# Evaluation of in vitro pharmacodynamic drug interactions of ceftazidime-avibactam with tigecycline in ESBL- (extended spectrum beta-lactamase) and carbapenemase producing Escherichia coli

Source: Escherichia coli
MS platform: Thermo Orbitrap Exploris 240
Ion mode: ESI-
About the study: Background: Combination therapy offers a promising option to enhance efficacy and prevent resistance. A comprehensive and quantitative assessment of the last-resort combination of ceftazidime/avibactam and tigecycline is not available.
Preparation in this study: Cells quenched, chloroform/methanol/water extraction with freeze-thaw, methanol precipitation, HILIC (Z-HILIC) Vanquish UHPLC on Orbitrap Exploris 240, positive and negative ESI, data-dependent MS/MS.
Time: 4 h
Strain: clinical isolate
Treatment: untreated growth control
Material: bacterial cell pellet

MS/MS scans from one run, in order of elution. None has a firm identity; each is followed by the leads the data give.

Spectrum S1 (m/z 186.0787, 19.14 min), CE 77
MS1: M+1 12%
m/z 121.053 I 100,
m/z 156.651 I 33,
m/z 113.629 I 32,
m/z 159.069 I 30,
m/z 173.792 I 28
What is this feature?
Likely formula C9H9N5 ([M-H]-, ion C9H8N5-). Some main peaks are unassigned, so the spectrum may be mixed.

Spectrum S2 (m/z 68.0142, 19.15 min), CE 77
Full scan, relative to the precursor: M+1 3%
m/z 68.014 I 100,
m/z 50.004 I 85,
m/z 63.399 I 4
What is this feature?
Likely formula C3H3NO ([M-H]-, ion C3H2NO-). This scan alone may not settle the call.
Fragment ions: 50.004: C3N- (loss of H2O); 68.014: C3H2NO- (precursor)

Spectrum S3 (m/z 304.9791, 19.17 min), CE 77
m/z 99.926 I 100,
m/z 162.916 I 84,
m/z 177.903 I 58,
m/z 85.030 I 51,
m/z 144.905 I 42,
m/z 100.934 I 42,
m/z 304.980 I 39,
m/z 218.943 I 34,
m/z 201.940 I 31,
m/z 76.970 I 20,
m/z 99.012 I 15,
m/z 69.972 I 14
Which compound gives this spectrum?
Reads as inorganic or metal-containing ion.

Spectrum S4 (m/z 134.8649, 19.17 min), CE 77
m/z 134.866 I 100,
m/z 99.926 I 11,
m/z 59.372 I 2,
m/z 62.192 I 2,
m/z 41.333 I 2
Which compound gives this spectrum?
Reads as inorganic or metal-containing ion. This scan alone may not settle the call. The spectrum may be mixed.

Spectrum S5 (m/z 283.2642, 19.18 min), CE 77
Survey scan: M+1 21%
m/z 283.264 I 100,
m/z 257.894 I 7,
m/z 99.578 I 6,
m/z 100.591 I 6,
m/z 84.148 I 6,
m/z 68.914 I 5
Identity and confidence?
Composition C18H35O2-; not identified further. This scan alone may not settle the call.

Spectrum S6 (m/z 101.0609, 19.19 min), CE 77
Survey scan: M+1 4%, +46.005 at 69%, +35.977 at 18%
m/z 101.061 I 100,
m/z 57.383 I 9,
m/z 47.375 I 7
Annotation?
Composition C5H9O2-; not identified further. This scan alone may not settle the call.

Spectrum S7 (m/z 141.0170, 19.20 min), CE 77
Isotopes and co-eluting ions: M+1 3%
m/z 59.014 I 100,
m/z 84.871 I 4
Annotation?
Best ion formula, uncertain: C4H6NaO4-. Another ion of the same compound would help confirm this.
Fragment ions: 59.014: C2H3O2- (loss of C2H3NaO2)

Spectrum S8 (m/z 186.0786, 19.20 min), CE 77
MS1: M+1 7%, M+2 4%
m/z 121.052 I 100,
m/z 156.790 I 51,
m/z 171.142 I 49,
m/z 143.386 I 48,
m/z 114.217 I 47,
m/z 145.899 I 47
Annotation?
Best ion formula, uncertain: C9H8N5-. Some main peaks are unassigned, so the spectrum may be mixed.

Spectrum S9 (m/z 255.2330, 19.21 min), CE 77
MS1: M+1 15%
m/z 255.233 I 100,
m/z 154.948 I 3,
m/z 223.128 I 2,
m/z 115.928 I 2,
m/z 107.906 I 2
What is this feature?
Composition C16H31O2-; not identified further.

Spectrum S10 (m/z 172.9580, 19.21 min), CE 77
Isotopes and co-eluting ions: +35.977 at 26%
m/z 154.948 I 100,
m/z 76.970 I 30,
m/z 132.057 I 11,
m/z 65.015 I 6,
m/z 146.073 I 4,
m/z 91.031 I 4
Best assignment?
Best ion formula, uncertain: C2H5O5S2-. This scan alone may not settle the call.
Fragment ions: 76.970: CHO2S- (loss of CH4O3S); 154.948: C2H3O4S2- (loss of H2O)

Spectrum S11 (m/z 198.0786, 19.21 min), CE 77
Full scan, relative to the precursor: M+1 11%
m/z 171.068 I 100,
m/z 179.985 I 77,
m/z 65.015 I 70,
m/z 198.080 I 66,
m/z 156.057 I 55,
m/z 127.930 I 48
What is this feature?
Best ion formula, uncertain: C10H8N5-.
Fragment ions: 65.015: C3HN2- (loss of C7H7N3); 156.057: C9H6N3- (loss of CH2N2); 171.068: C9H7N4- (loss of HCN); 198.080: C10H8N5- (precursor)

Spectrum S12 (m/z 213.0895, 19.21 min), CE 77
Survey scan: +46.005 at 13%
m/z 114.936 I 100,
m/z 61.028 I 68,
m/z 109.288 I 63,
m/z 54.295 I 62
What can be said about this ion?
Best ion formula, uncertain: C10H9N6-. This scan alone may not settle the call. Some main peaks are unassigned, so the spectrum may be mixed.

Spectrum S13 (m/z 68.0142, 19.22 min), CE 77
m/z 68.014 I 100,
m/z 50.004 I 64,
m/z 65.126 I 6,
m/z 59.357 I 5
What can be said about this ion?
Likely formula C3H3NO ([M-H]-, ion C3H2NO-). This scan alone may not settle the call.
Fragment ions: 50.004: C3N- (loss of H2O); 68.014: C3H2NO- (precursor)

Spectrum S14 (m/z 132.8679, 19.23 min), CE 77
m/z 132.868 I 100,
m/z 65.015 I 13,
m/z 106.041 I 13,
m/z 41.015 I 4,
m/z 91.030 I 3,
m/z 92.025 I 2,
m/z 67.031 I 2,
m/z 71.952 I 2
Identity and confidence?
No annotation. The spectrum may be mixed.

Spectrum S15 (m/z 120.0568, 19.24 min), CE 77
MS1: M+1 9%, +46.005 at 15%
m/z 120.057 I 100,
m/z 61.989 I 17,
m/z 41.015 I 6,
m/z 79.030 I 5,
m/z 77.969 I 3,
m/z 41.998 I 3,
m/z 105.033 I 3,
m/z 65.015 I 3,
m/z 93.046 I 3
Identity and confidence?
Composition C6H6N3-; not identified further.

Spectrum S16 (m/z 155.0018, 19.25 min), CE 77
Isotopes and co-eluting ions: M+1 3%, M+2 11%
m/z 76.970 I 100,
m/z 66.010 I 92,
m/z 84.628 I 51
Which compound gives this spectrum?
Best ion formula, uncertain: C3H7O5S-. This scan alone may not settle the call.

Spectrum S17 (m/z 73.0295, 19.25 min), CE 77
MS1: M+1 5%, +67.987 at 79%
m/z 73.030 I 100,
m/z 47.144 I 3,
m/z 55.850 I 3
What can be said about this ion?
Best ion formula, uncertain: C3H5O2-. This scan alone may not settle the call.

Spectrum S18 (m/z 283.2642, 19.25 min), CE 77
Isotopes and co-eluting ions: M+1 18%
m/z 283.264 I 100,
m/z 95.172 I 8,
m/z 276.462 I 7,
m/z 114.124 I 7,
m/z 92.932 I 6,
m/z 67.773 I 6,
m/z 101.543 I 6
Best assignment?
Composition C18H35O2-; not identified further. This scan alone may not settle the call.

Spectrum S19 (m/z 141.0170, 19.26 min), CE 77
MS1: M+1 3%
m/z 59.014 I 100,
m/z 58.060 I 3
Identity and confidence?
Best ion formula, uncertain: C4H6NaO4-. Another ion of the same compound would help confirm this.
Fragment ions: 59.014: C2H3O2- (loss of C2H3NaO2)
